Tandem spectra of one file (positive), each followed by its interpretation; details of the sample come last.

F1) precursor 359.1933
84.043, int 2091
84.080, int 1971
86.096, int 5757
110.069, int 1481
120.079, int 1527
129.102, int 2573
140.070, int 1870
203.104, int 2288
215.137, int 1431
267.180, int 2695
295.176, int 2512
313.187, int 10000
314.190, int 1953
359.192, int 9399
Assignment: Mass differences fit CH2O2 + H2O to 295.176. Low-mass fragments fit 140.070 C7H10NO2+, 129.102 C6H13N2O+, 86.096 C5H12N+, 84.080 C5H10N+, 84.043 C4H6NO+. No formula scored well. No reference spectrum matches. It comes off at 63 s.

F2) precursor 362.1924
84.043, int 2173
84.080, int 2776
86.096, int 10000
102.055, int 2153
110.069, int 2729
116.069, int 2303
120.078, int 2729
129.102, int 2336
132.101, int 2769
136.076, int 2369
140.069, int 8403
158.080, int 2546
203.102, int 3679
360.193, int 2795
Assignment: Likely formula C15H27N3O7 ([M+H]+, ion C15H28N3O7+). It comes off at 65 s.
Assigned peaks: 84.043 C4H6NO+ | 84.080 C5H10N+ | 86.096 C5H12N+ | 110.069 C5H8N3+ | 116.069 C5H10NO2+ | 132.101 C6H14NO2+ | 140.069 C7H10NO2+ | 158.080 C7H12NO3+ | 203.102 C8H15N2O4+ loss of C7H13NO3

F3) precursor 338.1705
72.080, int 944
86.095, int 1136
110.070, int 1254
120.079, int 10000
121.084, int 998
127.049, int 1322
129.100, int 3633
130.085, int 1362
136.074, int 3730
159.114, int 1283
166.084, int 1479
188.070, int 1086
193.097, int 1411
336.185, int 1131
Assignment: Likely formula C16H23N3O5 ([M+H]+, ion C16H24N3O5+). A better scan would help confirm this. It comes off at 66 s.
Assigned peaks: 72.080 C4H10N+ | 86.095 C5H12N+ | 110.070 C5H8N3+ | 127.049 C5H7N2O2+ | 130.085 C6H12NO2+ | 136.074 C8H10NO+ | 188.070 C11H10NO2+ loss of C5H14N2O3

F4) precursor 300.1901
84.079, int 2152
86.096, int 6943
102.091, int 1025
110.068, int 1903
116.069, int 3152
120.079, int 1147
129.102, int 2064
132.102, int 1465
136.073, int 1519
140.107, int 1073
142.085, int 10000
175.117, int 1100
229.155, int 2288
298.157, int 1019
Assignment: Low-mass fragments fit 142.085 C7H12NO2+, 129.102 C6H13N2O+, 102.091 C5H12NO+, 86.096 C5H12N+. No formula scored well. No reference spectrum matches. It comes off at 71 s.

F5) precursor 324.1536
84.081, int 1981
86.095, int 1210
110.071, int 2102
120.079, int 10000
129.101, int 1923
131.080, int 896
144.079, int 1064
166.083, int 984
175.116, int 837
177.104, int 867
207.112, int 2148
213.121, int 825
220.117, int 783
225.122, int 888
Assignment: Tentatively Ser-Ala-Phe, CC(NC(=O)C(N)CO)C(=O)NC(Cc1ccccc1)C(=O)O or a related isomer (C15H21N3O5, [M+H]+). A better scan would help confirm this. It comes off at 72 s.
Assigned peaks: 84.081 C5H10N+ | 86.095 C5H12N+ | 110.071 C5H8N3+ | 129.101 C6H13N2O+ loss of C9H9NO4 | 131.080 C5H11N2O2+ loss of C10H11NO3 | 144.079 C10H10N+ loss of C5H12N2O5 | 213.121 C10H17N2O3+ loss of C5H5NO2 | 225.122 C11H17N2O3+ loss of C4H5NO2
Candidates for C15H21N3O5 [M+H]+, with the chance of each: Ser-Ala-Phe, CC(NC(=O)C(N)CO)C(=O)NC(Cc1ccccc1)C(=O)O 10% | Ala-Ser-Phe, CC(N)C(=O)NC(CO)C(=O)NC(Cc1ccccc1)C(=O)O 5% | none of these 85%

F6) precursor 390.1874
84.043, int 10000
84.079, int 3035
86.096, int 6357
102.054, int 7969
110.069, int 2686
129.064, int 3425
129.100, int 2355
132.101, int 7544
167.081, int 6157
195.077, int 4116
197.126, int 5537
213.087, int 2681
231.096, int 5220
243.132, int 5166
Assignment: Likely formula C16H27N3O8 ([M+H]+, ion C16H28N3O8+). A better scan would help confirm this. It comes off at 73 s.
Assigned peaks: 84.043 C4H6NO+ | 84.079 C5H10N+ | 86.096 C5H12N+ | 102.054 C4H8NO2+ | 129.064 C5H9N2O2+ | 129.100 C6H13N2O+ | 132.101 C6H14NO2+ | 195.077 C12H9N3+• | 197.126 C10H17N2O2+ loss of C6H11NO6 | 213.087 C12H11N3O+• | 231.096 C9H15N2O5+ loss of C7H13NO3 | 243.132 C11H19N2O4+ loss of C5H9NO4
Candidates for C16H27N3O8 [M+H]+, with the chance of each: Glu-Glu-Leu, CC(C)CC(NC(=O)C(CCC(=O)O)NC(=O)C(N)CCC(=O)O)C(=O)O 30% | Glu-Glu-Ile, CCC(C)C(NC(=O)C(CCC(=O)O)NC(=O)C(N)CCC(=O)O)C(=O)O 7% | none of these 63%

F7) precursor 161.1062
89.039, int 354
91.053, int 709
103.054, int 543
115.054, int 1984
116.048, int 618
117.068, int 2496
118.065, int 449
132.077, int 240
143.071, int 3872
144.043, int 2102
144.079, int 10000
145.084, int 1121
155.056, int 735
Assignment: Likely Tryptamine, NCCc1c[nH]c2ccccc12 (C10H12N2, [M+H]+). Class: Indoles and derivatives. It comes off at 76 s.
Assigned peaks: 91.053 C7H7+ loss of C3H6N2 | 103.054 C8H7+ loss of C2H6N2 | 115.054 C9H7+ loss of CH6N2 | 116.048 C8H6N+ loss of C2H7N | 117.068 C9H9+ loss of CH4N2 | 118.065 C8H8N+ loss of C2H5N | 143.071 C10H9N+• | 144.079 C10H10N+ loss of NH3
Candidates for C10H12N2 [M+H]+, with the chance of each: Tryptamine, NCCc1c[nH]c2ccccc12 82% | none of these 18%

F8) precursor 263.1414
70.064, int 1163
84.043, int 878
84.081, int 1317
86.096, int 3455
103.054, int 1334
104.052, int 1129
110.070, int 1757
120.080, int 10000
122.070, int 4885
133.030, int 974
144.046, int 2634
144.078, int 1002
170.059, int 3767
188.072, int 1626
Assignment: Low-mass fragments fit 103.054 C8H7+, 86.096 C5H12N+, 84.081 C5H10N+, 84.043 C4H6NO+, 70.064 C4H8N+. No formula scored well. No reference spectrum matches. It comes off at 78 s.

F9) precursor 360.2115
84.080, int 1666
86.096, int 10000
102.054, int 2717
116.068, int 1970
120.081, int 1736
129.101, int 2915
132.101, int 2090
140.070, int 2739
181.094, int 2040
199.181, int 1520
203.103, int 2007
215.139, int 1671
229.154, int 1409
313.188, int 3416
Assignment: Likely formula C16H29N3O6 ([M+H]+, ion C16H30N3O6+). It comes off at 78 s.
Assigned peaks: 84.080 C5H10N+ | 86.096 C5H12N+ | 102.054 C4H8NO2+ | 129.101 C6H13N2O+ | 132.101 C6H14NO2+ | 140.070 C7H10NO2+ | 215.139 C13H17N3+• | 229.154 C14H19N3+•

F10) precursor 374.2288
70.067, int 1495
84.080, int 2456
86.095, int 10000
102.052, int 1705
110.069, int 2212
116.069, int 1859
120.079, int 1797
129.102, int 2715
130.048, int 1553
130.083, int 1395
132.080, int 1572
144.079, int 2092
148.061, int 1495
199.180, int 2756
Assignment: Tentatively Leu-Ile-Glu, CCC(C)C(NC(=O)C(N)CC(C)C)C(=O)NC(CCC(=O)O)C(=O)O or a related isomer (C17H31N3O6, [M+H]+). A better scan would help confirm this. It comes off at 80 s.
Assigned peaks: 84.080 C5H10N+ | 86.095 C5H12N+ | 116.069 C5H10NO2+ | 129.102 C6H13N2O+ | 130.048 C5H8NO3+ | 132.080 C9H10N+ | 144.079 C10H10N+ | 148.061 C8H8N2O+•
Candidates for C17H31N3O6 [M+H]+, with the chance of each: Leu-Leu-Glu, CC(C)CC(N)C(=O)NC(CC(C)C)C(=O)NC(CCC(=O)O)C(=O)O 18% | Ile-Ile-Glu, CCC(C)C(N)C(=O)NC(C(=O)NC(CCC(=O)O)C(=O)O)C(C)CC 10% | Ile-Leu-Glu, CCC(C)C(N)C(=O)NC(CC(C)C)C(=O)NC(CCC(=O)O)C(=O)O 4% | Leu-Ile-Glu, CCC(C)C(NC(=O)C(N)CC(C)C)C(=O)NC(CCC(=O)O)C(=O)O 4% | Ile-Glu-Ile, CCC(C)C(N)C(=O)NC(CCC(=O)O)C(=O)NC(C(=O)O)C(C)CC 3% | none of these 61%

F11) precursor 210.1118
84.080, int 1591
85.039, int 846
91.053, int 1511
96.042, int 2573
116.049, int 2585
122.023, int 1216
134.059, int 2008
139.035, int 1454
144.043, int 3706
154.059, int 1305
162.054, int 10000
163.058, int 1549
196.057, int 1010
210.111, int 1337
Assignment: Tentative composition C11H16NO3+. A better scan would help confirm this. It comes off at 81 s.
Assigned peaks: 84.080 C5H10N+ loss of C6H6O3 | 91.053 C7H7+ loss of C4H9NO3 | 116.049 C8H6N+ loss of C3H10O3 | 122.023 C6H4NO2+ loss of C5H12O | 134.059 C8H8NO+ loss of C3H8O2 | 144.043 C9H6NO+ loss of C2H10O2 | 162.054 C9H8NO2+ loss of C2H8O | 210.111 C11H16NO3+ precursor

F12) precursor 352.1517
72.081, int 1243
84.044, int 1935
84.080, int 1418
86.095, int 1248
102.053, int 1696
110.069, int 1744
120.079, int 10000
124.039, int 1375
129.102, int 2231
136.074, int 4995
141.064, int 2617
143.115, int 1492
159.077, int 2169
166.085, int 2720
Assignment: Tentative composition C16H22N3O6+. This spectrum alone may not be enough to confirm it. It comes off at 83 s.
Assigned peaks: 84.044 C4H6NO+ | 84.080 C5H10N+ | 86.095 C5H12N+ | 102.053 C4H8NO2+ | 110.069 C5H8N3+ | 124.039 C6H6NO2+ | 136.074 C8H10NO+ | 141.064 C6H9N2O2+ | 166.085 C9H12NO2+ loss of C7H10N2O4
Candidates for C16H21N3O6 [M+H]+, with the chance of each: Phe-Glu-Gly, NC(Cc1ccccc1)C(=O)NC(CCC(=O)O)C(=O)NCC(=O)O 47% | none of these 53%

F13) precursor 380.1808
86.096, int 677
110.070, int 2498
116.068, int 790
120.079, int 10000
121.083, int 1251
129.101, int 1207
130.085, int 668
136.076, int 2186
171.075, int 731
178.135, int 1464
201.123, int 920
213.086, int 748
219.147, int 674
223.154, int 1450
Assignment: Likely formula C18H25N3O6 ([M+H]+, ion C18H26N3O6+). It comes off at 84 s.
Assigned peaks: 86.096 C5H12N+ | 110.070 C5H8N3+ | 129.101 C6H13N2O+ | 130.085 C6H12NO2+ | 171.075 C7H11N2O3+ | 201.123 C9H17N2O3+ loss of C9H9NO3 | 219.147 C13H19N2O+ loss of C5H7NO5 | 223.154 C13H21NO2+•
Candidates for C18H25N3O6 [M+H]+, with the chance of each: Val-Phe-Asp, CC(C)C(N)C(=O)NC(Cc1ccccc1)C(=O)NC(CC(=O)O)C(=O)O 14% | none of these 86%

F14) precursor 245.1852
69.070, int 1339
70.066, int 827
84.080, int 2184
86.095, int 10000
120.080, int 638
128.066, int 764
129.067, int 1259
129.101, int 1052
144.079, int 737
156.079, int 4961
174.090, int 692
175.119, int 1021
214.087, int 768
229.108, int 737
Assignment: Likely formula C12H24N2O3 ([M+H]+, ion C12H25N2O3+). It comes off at 91 s.
Assigned peaks: 69.070 C5H9+ loss of C7H16N2O3 | 84.080 C5H10N+ loss of C7H15NO3 | 86.095 C5H12N+ loss of C7H13NO3 | 129.101 C6H13N2O+ loss of C6H12O2

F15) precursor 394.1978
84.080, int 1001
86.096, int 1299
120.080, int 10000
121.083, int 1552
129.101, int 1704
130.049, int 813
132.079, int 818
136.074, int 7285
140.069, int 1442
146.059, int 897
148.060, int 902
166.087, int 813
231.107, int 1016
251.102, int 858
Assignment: Tentative composition C19H28N3O6+. It comes off at 95 s.
Assigned peaks: 84.080 C5H10N+ | 86.096 C5H12N+ | 129.101 C6H13N2O+ | 130.049 C5H8NO3+ | 132.079 C9H10N+ | 136.074 C8H10NO+ | 140.069 C7H10NO2+ | 146.059 C9H8NO+ | 148.060 C5H10NO4+
Candidates for C19H27N3O6 [M+H]+, with the chance of each: Phe-Val-Glu, CC(C)C(NC(=O)C(N)Cc1ccccc1)C(=O)NC(CCC(=O)O)C(=O)O 22% | Glu-Phe-Val, CC(C)C(NC(=O)C(Cc1ccccc1)NC(=O)C(N)CCC(=O)O)C(=O)O 3% | none of these 75%

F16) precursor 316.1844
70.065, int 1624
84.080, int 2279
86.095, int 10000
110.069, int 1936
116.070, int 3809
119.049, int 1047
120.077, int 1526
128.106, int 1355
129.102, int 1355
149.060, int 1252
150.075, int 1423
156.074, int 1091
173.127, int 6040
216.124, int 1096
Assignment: Likely formula C14H25N3O5 ([M+H]+, ion C14H26N3O5+). It comes off at 96 s.
Assigned peaks: 70.065 C4H8N+ | 84.080 C5H10N+ | 86.095 C5H12N+ | 116.070 C5H10NO2+ | 128.106 C7H14NO+ loss of C7H12N2O4 | 129.102 C6H13N2O+ loss of C8H13NO4 | 150.075 C5H12NO4+ loss of C9H14N2O | 173.127 C8H17N2O2+ loss of C6H9NO3 | 216.124 C13H16N2O+•

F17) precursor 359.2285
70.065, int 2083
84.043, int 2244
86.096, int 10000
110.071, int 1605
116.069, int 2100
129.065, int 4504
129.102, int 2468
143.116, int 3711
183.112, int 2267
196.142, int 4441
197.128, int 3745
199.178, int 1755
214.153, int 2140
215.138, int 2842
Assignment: Tentatively Gln-Val-Leu, CC(C)CC(NC(=O)C(NC(=O)C(N)CCC(N)=O)C(C)C)C(=O)O or a related isomer (C16H30N4O5, [M+H]+). It comes off at 102 s.
Assigned peaks: 70.065 C4H8N+ | 84.043 C4H6NO+ | 86.096 C5H12N+ | 110.071 C5H8N3+ | 116.069 C5H10NO2+ | 129.065 C5H9N2O2+ | 129.102 C6H13N2O+ | 143.116 C7H15N2O+ | 196.142 C10H18N3O+ loss of C6H13NO4 | 199.178 C11H23N2O+ loss of C5H8N2O4 | 214.153 C10H20N3O2+ loss of C6H11NO3 | 215.138 C10H19N2O3+ loss of C6H12N2O2

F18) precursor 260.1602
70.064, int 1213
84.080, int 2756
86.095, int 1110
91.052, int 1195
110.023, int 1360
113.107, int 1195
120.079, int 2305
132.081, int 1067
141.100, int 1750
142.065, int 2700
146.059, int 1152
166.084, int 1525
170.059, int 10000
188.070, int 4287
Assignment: Low-mass fragments fit 110.023 C5H4NO2+, 86.095 C5H12N+, 84.080 C5H10N+, 70.064 C4H8N+. No formula scored well. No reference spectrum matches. It comes off at 106 s.

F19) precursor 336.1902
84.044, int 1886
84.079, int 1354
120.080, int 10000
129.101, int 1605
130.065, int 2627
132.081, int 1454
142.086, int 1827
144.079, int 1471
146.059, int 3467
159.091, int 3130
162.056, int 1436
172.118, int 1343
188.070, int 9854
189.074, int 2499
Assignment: Likely formula C17H25N3O4 ([M+H]+, ion C17H26N3O4+). A better scan would help confirm this. It comes off at 109 s.
Assigned peaks: 84.044 C4H6NO+ | 84.079 C5H10N+ | 129.101 C6H13N2O+ | 142.086 C7H12NO2+ loss of C10H14N2O2 | 144.079 C10H10N+ loss of C7H16N2O4 | 146.059 C9H8NO+ loss of C8H18N2O3 | 159.091 C10H11N2+ loss of C7H15NO4

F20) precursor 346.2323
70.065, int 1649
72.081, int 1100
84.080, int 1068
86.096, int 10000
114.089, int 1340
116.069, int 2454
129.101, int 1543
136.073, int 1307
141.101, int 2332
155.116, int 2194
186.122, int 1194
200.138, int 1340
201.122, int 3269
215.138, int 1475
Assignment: Likely formula C16H31N3O5 ([M+H]+, ion C16H32N3O5+). It comes off at 112 s.
Assigned peaks: 70.065 C4H8N+ | 72.081 C4H10N+ | 84.080 C5H10N+ | 86.096 C5H12N+ | 116.069 C5H10NO2+ | 129.101 C6H13N2O+ | 141.101 C7H13N2O+ | 155.116 C8H15N2O+ loss of C8H17NO4 | 186.122 C8H16N3O2+ loss of C8H16O3 | 200.138 C9H18N3O2+ loss of C7H14O3 | 201.122 C9H17N2O3+ loss of C7H15NO2 | 215.138 C10H19N2O3+ loss of C6H13NO2

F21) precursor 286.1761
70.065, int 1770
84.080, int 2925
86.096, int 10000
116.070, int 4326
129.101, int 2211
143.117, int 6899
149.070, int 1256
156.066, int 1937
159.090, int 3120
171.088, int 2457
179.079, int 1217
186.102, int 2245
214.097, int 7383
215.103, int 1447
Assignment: Tentative composition C13H24N3O4+. Class: Carboxylic acids and derivatives. It comes off at 113 s.
Assigned peaks: 70.065 C4H8N+ | 84.080 C5H10N+ | 86.096 C5H12N+ | 116.070 C5H10NO2+ loss of C8H14N2O2 | 129.101 C6H13N2O+ loss of C7H11NO3 | 143.117 C7H15N2O+ loss of C6H9NO3 | 149.070 C8H9N2O+ loss of C5H15NO3 | 156.066 C10H8N2+• | 159.090 C10H11N2+ loss of C3H13NO4
Candidates for C13H23N3O4 [M+H]+, with the chance of each: CC(C)CC(N)C(=O)NCC(=O)N1CCCC1C(=O)O 22% | Gly-Leu-Pro, CC(C)CC(NC(=O)CN)C(=O)N1CCCC1C(=O)O 11% | Gly-Ile-Pro, CCC(C)C(NC(=O)CN)C(=O)N1CCCC1C(=O)O 9% | Ile-Gly-Pro, CCC(C)C(N)C(=O)NCC(=O)N1CCCC1C(=O)O 4% | none of these 54%

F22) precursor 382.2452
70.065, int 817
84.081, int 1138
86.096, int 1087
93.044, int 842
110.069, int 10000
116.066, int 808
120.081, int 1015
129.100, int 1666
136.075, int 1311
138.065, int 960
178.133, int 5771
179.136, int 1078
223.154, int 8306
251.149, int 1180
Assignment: Likely formula C18H31N5O4 ([M+H]+, ion C18H32N5O4+). It comes off at 113 s.
Assigned peaks: 70.065 C4H8N+ | 86.096 C5H12N+ | 93.044 C5H5N2+ | 110.069 C5H8N3+ | 136.075 C8H10NO+ | 138.065 C6H8N3O+ | 178.133 C10H16N3+ | 223.154 C11H19N4O+ loss of C7H13NO3 | 251.149 C12H19N4O2+ loss of C6H13NO2
Candidates for C18H31N5O4 [M+H]+, with the chance of each: CCC(C)C(NC(=O)C(NC(=O)C(N)Cc1cnc[nH]1)C(C)CC)C(=O)O 7% | CCC(C)C(NC(=O)C(N)Cc1cnc[nH]1)C(=O)NC(CC(C)C)C(=O)O 3% | none of these 90%

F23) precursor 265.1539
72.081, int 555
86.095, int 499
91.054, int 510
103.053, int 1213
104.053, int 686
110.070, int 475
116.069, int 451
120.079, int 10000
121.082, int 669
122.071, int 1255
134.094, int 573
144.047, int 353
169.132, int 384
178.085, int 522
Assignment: Likely formula C14H20N2O3 ([M+H]+, ion C14H21N2O3+). A better scan would help confirm this. It comes off at 115 s.
Assigned peaks: 72.081 C4H10N+ loss of C10H11NO3 | 86.095 C5H12N+ loss of C9H9NO3 | 91.054 C7H7+ loss of C7H14N2O3 | 103.053 C8H7+ loss of C6H14N2O3 | 116.069 C5H10NO2+ loss of C9H11NO | 122.071 C8H10O+• | 134.094 C9H12N+ loss of C5H9NO3 | 178.085 C10H12NO2+ loss of C4H9NO
Candidates for C14H20N2O3 [M+H]+, with the chance of each: CC(C)NCC(=O)NC(Cc1ccccc1)C(=O)O 7% | Valylphenylalanine, CC(C)C(N)C(=O)NC(Cc1ccccc1)C(=O)O 4% | none of these 89%

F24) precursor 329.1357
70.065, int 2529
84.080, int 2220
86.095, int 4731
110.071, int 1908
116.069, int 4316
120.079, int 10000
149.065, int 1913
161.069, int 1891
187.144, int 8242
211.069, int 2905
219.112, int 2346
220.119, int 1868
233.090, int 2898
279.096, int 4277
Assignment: Probably not a sample metabolite as such: calcium adduct ion, CaC10H27NO8+. It comes off at 116 s.

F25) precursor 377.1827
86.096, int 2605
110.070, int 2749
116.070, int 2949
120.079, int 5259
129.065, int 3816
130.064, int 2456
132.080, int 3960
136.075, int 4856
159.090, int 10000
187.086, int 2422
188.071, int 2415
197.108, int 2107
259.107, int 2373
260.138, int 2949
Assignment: Tentatively CC(NC(=O)C(Cc1c[nH]c2ccccc12)NC(=O)C(N)C(C)O)C(=O)O or a related isomer (C18H24N4O5, [M+H]+). It comes off at 116 s.
Assigned peaks: 86.096 C5H12N+ | 110.070 C5H8N3+ | 116.070 C5H10NO2+ | 129.065 C5H9N2O2+ | 130.064 C9H8N+ | 132.080 C9H10N+ | 136.075 C8H10NO+ | 159.090 C10H11N2+ | 187.086 C11H11N2O+ loss of C7H14N2O4 | 259.107 C17H13N3+• | 260.138 C14H18N3O2+ loss of C4H7NO3
Candidates for C18H24N4O5 [M+H]+, with the chance of each: CC(NC(=O)C(Cc1c[nH]c2ccccc12)NC(=O)C(N)C(C)O)C(=O)O 41% | none of these 59%

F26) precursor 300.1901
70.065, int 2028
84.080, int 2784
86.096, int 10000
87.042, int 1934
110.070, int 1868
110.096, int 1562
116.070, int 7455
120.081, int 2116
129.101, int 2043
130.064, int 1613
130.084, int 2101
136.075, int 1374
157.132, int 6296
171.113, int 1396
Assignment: Tentative composition C14H26N3O4+. A better scan would help confirm this. It comes off at 120 s.
Assigned peaks: 70.065 C4H8N+ | 84.080 C5H10N+ | 86.096 C5H12N+ | 87.042 C4H7O2+ | 110.070 C5H8N3+ loss of C9H18O4 | 110.096 C7H12N+ loss of C7H14N2O4 | 116.070 C5H10NO2+ loss of C9H16N2O2 | 129.101 C6H13N2O+ loss of C8H13NO3 | 130.064 C9H8N+ loss of C5H18N2O4 | 130.084 C6H12NO2+ loss of C8H14N2O2 | 136.075 C8H10NO+ loss of C6H16N2O3 | 157.132 C8H17N2O+ loss of C6H9NO3
Candidates for C14H25N3O4 [M+H]+, with the chance of each: Leu-Ala-Pro, CC(C)CC(N)C(=O)NC(C)C(=O)N1CCCC1C(=O)O 14% | Ala-Ile-Pro, CCC(C)C(NC(=O)C(C)N)C(=O)N1CCCC1C(=O)O 9% | Ile-Ala-Pro, CCC(C)C(N)C(=O)NC(C)C(=O)N1CCCC1C(=O)O 7% | Ala-Leu-Pro, CC(C)CC(NC(=O)C(C)N)C(=O)N1CCCC1C(=O)O 6% | none of these 64%

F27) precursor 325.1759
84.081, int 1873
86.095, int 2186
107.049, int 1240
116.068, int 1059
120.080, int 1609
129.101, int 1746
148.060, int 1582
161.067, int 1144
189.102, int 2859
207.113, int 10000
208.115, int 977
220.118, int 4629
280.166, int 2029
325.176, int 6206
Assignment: Probably not a sample metabolite as such: calcium adduct ion, CaC12H31NO6+. It comes off at 121 s.

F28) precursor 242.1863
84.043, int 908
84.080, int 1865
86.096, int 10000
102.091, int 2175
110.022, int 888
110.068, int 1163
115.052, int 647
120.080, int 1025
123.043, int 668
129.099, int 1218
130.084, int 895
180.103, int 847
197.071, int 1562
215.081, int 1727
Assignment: Low-mass fragments fit 102.091 C5H12NO+, 86.096 C5H12N+, 84.080 C5H10N+, 84.043 C4H6NO+. Formula candidates: C12H24N3O2+, score 0.10. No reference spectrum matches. It comes off at 123 s.

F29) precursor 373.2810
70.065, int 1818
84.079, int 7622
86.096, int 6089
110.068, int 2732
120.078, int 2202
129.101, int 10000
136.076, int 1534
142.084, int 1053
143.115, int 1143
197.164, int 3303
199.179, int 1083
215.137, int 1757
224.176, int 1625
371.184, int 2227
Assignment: Likely formula C18H36N4O4 ([M+H]+, ion C18H37N4O4+). It comes off at 125 s.
Assigned peaks: 70.065 C4H8N+ | 84.079 C5H10N+ | 86.096 C5H12N+ | 129.101 C6H13N2O+ | 142.084 C7H12NO2+ | 199.179 C11H23N2O+ loss of C7H14N2O3 | 215.137 C10H19N2O3+ loss of C8H18N2O
Candidates for C18H36N4O4 [M+H]+, with the chance of each: Ile-Lys-Ile, CCC(C)C(N)C(=O)NC(CCCCN)C(=O)NC(C(=O)O)C(C)CC 32% | Ile-Lys-Leu, CCC(C)C(N)C(=O)NC(CCCCN)C(=O)NC(CC(C)C)C(=O)O 8% | Lys-Ile-Ile, CCC(C)C(NC(=O)C(NC(=O)C(N)CCCCN)C(C)CC)C(=O)O 7% | isoleucylisoleucyllysine, CCC(C)C(N)C(=O)NC(C(=O)NC(CCCCN)C(=O)O)C(C)CC 6% | Leu-Lys-Leu, CC(C)CC(N)C(=O)NC(CCCCN)C(=O)NC(CC(C)C)C(=O)O 4% | none of these 43%

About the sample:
Species: Homo sapiens
Mass spectrometer: maXis
Method: positive polarity, maXis Q-TOF
Material: homogenized human fecal material
Title: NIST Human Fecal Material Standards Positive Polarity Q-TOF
